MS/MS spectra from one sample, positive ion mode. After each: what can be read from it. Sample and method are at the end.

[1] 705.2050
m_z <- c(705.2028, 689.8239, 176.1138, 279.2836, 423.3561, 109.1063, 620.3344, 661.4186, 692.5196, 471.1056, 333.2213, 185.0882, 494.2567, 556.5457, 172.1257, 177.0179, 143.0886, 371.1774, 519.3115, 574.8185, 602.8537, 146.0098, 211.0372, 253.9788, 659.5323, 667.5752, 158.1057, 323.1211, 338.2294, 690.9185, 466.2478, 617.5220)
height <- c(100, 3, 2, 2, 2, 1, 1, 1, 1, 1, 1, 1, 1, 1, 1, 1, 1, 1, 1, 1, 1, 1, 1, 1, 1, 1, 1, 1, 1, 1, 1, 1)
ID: Ion formula probably C31H38NaO17+. This scan alone may not settle the call. Elutes at 16.3 min.

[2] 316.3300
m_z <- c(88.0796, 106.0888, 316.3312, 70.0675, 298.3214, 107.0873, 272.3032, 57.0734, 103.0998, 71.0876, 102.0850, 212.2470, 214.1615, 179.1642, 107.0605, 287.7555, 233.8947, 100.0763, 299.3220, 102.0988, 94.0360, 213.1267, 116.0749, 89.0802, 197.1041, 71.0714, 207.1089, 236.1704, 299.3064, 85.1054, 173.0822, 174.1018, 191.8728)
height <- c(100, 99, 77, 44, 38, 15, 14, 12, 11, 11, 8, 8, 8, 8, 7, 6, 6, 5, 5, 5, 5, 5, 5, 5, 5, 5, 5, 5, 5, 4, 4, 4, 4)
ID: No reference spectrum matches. No formula scored well. Fragments with one fitting formula: 107.0605 C6H7N2+, 100.0763 C5H10NO+. Elutes at 16.5 min.

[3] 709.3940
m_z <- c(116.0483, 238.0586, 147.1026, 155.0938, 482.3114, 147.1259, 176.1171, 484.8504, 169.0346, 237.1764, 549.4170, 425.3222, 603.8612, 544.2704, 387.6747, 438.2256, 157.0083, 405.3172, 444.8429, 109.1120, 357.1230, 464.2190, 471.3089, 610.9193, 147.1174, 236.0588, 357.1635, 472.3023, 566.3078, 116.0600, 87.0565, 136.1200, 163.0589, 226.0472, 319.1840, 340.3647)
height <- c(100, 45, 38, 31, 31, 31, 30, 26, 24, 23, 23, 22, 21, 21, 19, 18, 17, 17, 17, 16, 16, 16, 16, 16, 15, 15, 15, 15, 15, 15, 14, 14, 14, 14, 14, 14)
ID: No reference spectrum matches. No formula scored well. Fragments with one fitting formula: 155.0938 C6H11N4O+, 147.1174 C11H15+, 147.1026 C7H15O3+, 87.0565 C3H7N2O+. Elutes at 15.8 min.

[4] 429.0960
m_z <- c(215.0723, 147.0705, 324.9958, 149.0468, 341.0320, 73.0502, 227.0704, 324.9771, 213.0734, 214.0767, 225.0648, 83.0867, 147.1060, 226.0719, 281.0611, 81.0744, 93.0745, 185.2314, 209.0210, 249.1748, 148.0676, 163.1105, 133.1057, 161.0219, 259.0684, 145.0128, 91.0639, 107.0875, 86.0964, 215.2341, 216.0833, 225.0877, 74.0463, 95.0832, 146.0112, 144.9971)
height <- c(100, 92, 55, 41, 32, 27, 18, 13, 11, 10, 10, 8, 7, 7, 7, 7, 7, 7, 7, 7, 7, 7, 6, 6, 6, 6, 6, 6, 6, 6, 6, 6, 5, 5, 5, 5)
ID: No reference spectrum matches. No formula scored well. Fragments with one fitting formula: 149.0468 C6H5N4O+, 86.0964 C5H12N+, 83.0867 C6H11+. Elutes at 16.1 min.

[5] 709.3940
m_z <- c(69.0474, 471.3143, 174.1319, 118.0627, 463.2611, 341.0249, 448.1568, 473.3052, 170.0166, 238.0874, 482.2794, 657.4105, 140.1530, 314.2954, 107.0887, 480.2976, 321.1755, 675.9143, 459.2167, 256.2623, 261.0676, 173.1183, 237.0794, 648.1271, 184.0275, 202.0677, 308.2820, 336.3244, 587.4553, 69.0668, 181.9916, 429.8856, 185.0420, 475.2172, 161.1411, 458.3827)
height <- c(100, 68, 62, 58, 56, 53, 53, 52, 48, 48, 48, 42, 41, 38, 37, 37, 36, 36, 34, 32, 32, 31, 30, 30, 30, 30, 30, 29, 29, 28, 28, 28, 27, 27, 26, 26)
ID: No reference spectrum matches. No formula scored well. Fragments with one fitting formula: 161.1411 C6H17N4O+. Elutes at 15.9 min.

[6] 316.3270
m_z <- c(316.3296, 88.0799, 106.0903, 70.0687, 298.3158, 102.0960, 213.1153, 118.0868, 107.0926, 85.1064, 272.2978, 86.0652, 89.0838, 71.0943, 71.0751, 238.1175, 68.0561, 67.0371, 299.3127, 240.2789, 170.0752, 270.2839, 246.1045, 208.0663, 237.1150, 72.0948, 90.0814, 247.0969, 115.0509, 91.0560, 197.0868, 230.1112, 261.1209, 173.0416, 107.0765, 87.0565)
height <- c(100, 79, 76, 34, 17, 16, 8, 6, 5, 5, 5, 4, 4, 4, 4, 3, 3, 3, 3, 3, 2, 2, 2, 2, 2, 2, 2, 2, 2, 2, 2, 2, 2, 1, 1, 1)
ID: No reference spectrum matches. No formula scored well. Precursor loses H2O to 298.3158. Elutes at 16.7 min.

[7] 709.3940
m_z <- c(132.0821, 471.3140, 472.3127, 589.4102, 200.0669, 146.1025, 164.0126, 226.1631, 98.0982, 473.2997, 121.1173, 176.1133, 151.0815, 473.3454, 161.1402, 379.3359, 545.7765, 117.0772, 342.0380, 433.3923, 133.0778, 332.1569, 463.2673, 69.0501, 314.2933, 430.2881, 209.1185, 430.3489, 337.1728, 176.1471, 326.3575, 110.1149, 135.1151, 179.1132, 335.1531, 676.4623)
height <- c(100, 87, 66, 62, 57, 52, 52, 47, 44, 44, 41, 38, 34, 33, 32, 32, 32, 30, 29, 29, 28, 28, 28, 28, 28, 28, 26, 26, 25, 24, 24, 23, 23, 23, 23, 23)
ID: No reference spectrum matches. No formula scored well. Fragments with one fitting formula: 161.1402 C6H17N4O+, 132.0821 C9H10N+. Elutes at 16.0 min.

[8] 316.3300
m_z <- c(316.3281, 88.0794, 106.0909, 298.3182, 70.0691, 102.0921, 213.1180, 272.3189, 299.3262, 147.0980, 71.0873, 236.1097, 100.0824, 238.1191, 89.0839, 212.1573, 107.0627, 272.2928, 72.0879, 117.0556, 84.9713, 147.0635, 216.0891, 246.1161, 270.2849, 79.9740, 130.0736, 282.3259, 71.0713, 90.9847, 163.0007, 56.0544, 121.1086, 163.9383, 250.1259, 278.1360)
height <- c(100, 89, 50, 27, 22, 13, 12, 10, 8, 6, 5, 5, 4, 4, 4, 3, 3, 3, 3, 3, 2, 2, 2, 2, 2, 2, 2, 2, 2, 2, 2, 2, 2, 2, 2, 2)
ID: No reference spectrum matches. No formula scored well. Precursor loses H2O to 298.3182. Fragments with one fitting formula: 102.0921 C5H12NO+. Elutes at 16.8 min.

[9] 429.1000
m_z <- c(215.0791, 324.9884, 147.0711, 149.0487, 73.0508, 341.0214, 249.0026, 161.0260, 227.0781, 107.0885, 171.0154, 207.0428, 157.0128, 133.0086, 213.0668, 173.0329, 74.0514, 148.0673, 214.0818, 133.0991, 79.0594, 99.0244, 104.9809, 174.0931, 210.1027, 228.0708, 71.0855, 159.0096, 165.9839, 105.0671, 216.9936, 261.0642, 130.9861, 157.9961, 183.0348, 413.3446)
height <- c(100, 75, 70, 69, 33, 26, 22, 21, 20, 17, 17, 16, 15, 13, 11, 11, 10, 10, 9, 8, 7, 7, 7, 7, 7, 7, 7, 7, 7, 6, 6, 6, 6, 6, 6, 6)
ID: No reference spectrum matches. No formula scored well. Fragments with one fitting formula: 71.0855 C5H11+. Elutes at 16.1 min.

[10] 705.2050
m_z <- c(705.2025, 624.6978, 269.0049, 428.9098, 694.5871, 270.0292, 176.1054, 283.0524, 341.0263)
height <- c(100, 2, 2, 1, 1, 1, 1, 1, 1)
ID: Ion formula probably C31H38NaO17+. This scan alone may not settle the call. Elutes at 16.3 min.

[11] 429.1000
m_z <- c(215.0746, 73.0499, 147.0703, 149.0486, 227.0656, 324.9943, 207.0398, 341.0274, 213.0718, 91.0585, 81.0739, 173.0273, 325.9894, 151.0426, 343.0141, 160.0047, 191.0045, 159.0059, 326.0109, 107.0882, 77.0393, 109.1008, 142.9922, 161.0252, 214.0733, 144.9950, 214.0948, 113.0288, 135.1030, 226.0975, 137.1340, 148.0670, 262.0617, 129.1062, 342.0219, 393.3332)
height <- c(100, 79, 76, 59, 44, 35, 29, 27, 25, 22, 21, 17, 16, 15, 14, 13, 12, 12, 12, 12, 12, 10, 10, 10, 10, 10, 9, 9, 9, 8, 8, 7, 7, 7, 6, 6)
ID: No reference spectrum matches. No formula scored well. Fragments with one fitting formula: 137.1340 C10H17+, 135.1030 C6H15O3+, 77.0393 C6H5+. Elutes at 16.0 min.

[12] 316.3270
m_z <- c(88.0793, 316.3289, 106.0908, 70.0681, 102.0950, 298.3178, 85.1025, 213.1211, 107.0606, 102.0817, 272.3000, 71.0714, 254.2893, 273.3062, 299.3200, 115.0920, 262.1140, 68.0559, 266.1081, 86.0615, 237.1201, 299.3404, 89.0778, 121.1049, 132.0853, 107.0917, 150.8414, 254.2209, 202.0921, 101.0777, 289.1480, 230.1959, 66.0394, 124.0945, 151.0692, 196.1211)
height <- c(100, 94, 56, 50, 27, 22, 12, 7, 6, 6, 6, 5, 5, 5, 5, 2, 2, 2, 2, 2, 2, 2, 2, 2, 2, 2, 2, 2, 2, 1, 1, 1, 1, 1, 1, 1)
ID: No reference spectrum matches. No formula scored well. Fragments with one fitting formula: 107.0606 C6H7N2+, 85.1025 C6H13+. Elutes at 16.7 min.

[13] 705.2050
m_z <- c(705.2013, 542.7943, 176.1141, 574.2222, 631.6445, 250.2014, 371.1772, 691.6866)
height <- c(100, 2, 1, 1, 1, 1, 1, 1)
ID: Ion formula probably C31H38NaO17+. This scan alone may not settle the call. Elutes at 16.3 min.

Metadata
Sample origin: Bacillus velezensis and Rhizoctonia solani
MS platform: Xevo G2 Q-Tof
Preparation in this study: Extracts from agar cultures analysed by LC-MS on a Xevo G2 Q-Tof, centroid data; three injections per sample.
Study design: Bacillus velezensis was grown alone and in co-culture with the pathogens Burkholderia glumae, Gaeumannomyces graminis and Rhizoctonia solani on LB or PDA. Extracts from monocultures, co-culture zones and interaction zones were compared with medium blanks to study metabolites produced during antagonism.
Treatment: co-culture with R. solani
Setting: interaction zone
Project: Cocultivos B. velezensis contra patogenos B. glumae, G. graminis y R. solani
Tags: coculture
Repository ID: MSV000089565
